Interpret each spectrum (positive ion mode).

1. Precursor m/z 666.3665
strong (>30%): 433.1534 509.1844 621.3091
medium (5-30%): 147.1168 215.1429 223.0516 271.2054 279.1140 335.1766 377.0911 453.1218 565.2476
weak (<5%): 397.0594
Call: Neutral losses: C2H7N to 621.3091. Small ions: 147.1168 C11H15+. No confident formula. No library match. Eluted at 2209 s.

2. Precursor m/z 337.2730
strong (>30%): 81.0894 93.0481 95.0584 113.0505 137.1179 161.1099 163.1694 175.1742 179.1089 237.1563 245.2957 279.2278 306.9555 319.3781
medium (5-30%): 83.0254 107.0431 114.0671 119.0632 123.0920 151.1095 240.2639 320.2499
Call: Small ions: 123.0920 C7H11N2+. No confident formula. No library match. Eluted at 2253 s.

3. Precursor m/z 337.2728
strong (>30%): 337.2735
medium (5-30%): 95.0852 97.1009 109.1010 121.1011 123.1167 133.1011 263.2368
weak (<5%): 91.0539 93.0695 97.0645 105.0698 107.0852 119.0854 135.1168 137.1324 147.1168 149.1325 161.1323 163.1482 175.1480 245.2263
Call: Probably MG 18:2, C21H38O4, as [M+H-H2O]+. Eluted at 2190 s.
Fragment ions: 337.2735 C21H37O3+ (precursor); 263.2368 C18H31O+ (C3H6O2 lost); 245.2263 C18H29+ (C3H8O3 lost); 175.1480 C13H19+ (C8H18O3 lost); 163.1482 C12H19+ (C9H18O3 lost); 161.1323 C12H17+ (C9H20O3 lost); 149.1325 C11H17+ (C10H20O3 lost); 147.1168 C11H15+ (C10H22O3 lost); 137.1324 C10H17+; 135.1168 C10H15+; 133.1011 C10H13+; 123.1167 C9H15+; 121.1011 C9H13+; 119.0854 C9H11+; 109.1010 C8H13+; 107.0852 C8H11+; 105.0698 C8H9+; 97.1009 C7H13+; 97.0645 C6H9O+; 95.0852 C7H11+; 93.0695 C7H9+; 91.0539 C7H7+

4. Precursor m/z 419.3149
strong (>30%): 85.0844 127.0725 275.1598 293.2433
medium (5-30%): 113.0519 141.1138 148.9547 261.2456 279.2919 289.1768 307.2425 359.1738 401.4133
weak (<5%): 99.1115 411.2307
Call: Ion formula probably C26H43O4+. Much of the strong signal is not assigned to this ion. Eluted at 2243 s.

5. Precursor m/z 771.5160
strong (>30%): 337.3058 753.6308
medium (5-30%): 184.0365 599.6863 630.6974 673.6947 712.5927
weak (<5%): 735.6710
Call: Composition C42H76O10P+; not identified further. This scan alone may not settle the call. Much of the strong signal is not assigned to this ion. Eluted at 2157 s.

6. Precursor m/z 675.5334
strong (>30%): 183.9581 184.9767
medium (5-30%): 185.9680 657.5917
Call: Reads as inorganic or metal-containing ion. Eluted at 2296 s.

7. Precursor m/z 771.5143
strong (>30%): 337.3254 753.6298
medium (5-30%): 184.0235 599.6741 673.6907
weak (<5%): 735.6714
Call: Composition C42H76O10P+; not identified further. This scan alone may not settle the call. Much of the strong signal is not assigned to this ion. Eluted at 2225 s.

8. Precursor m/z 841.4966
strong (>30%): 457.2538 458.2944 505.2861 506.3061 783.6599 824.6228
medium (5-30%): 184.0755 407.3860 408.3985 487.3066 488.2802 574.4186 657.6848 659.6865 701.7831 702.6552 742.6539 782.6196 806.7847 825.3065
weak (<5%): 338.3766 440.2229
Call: Composition C46H75NaO10P+; not identified further. This scan alone may not settle the call. Eluted at 2147 s.

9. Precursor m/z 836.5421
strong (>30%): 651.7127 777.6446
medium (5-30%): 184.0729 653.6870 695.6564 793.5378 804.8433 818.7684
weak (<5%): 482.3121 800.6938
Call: Ion formula probably C46H79NO10P+. This scan alone may not settle the call. Much of the strong signal is not assigned to this ion. Eluted at 2153 s.

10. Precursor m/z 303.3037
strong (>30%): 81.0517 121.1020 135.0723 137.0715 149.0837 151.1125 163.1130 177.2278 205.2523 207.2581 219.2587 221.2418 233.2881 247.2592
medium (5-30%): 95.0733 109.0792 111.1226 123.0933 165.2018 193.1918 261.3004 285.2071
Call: Composition C22H39+; not identified further. This scan alone may not settle the call. Much of the strong signal is not assigned to this ion. Eluted at 2242 s.

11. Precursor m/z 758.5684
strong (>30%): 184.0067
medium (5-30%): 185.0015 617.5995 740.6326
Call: Ion formula probably C42H81NO8P+. Eluted at 2162 s.

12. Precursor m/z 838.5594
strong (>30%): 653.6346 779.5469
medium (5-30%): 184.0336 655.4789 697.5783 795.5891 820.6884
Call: Ion formula probably C46H81NO10P+. This scan alone may not settle the call. Eluted at 2323 s.
Fragment ions: 779.5469 C44H78NO8P+•; 697.5783 C45H77O5+ (CH4NO5P lost)

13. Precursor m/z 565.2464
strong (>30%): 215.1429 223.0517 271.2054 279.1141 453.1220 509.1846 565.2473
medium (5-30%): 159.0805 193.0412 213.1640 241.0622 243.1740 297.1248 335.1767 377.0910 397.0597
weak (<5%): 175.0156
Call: Ion formula probably C29H43O7P2+. Eluted at 2199 s.
Fragment ions: 565.2473 C29H43O7P2+ (precursor); 509.1846 C25H35O7P2+ (C4H8 lost); 453.1220 C21H27O7P2+ (C8H16 lost); 397.0597 C17H19O7P2+ (C12H24 lost); 377.0910 C15H23O7P2+ (C14H20 lost); 335.1767 C19H28O3P+; 297.1248 C15H22O4P+; 279.1141 C15H20O3P+; 271.2054 C19H27O+; 243.1740 C17H23O+; 241.0622 C11H14O4P+; 223.0517 C11H12O3P+; 215.1429 C15H19O+; 213.1640 C16H21+; 175.0156 C6H8O4P+; 159.0805 C11H11O+

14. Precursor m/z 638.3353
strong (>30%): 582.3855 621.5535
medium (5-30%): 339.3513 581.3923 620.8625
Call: Ion formula probably C33H54NO7P2+. Another ion of the same compound would help confirm this. Much of the strong signal is not assigned to this ion. Eluted at 2196 s.

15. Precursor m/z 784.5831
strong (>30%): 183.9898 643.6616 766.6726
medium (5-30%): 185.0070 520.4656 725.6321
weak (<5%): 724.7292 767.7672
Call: Ion formula probably C44H83NO8P+. Much of the strong signal is not assigned to this ion. Eluted at 2303 s.

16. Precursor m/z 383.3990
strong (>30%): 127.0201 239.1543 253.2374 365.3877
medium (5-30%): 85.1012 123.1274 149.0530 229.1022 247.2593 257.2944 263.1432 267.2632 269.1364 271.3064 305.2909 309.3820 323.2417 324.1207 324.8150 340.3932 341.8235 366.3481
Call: Ion formula probably C24H51N2O+. Much of the strong signal is not assigned to this ion. Eluted at 2246 s.

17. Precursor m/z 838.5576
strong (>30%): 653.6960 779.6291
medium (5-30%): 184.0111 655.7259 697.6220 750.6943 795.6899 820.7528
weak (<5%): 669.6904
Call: Ion formula probably C46H81NO10P+. This scan alone may not settle the call. Much of the strong signal is not assigned to this ion. Eluted at 2261 s.

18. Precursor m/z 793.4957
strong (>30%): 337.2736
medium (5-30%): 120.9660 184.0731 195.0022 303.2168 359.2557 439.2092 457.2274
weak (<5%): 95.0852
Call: Likely formula C42H75O10P ([M+Na]+, ion C42H75NaO10P+). Eluted at 2226 s.
Fragment ions: 439.2092 C19H36O9P+; 337.2736 C21H37O3+; 303.2168 C16H31O5+; 195.0022 C3H9NaO6P+; 184.0731 C9H12O4+•; 95.0852 C7H11+

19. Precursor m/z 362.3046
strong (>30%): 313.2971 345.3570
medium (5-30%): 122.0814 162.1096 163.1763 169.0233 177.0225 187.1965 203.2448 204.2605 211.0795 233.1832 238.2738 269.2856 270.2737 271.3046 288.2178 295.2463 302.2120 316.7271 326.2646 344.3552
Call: Ion formula probably C23H40NO2+. Much of the strong signal is not assigned to this ion. Eluted at 2129 s.

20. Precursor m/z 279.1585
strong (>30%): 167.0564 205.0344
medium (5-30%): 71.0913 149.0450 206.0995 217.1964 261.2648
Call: Composition C16H23O4+; not identified further. This scan alone may not settle the call. Much of the strong signal is not assigned to this ion. Eluted at 2181 s.

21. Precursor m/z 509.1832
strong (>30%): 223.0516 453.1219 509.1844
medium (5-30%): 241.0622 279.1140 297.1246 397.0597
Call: Reads as metal adduct ion. Eluted at 2207 s.

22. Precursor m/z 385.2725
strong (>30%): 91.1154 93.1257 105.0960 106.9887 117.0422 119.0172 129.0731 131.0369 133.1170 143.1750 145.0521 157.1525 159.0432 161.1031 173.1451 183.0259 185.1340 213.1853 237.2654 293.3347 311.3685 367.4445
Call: Composition C25H37O3+; not identified further. This scan alone may not settle the call. Much of the strong signal is not assigned to this ion. Eluted at 2140 s.

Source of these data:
Organism or sample type: Papio anubis
MS platform: LTQ Orbitrap Velos (Thermo Scientific)
Sample: material: fetal cardiac tissue
Project: MetaboLights MTBLS426 - GNPS Sexual dimorphism in the fetal cardiac response to maternal nutrient restriction.
Keywords: Papio anubis
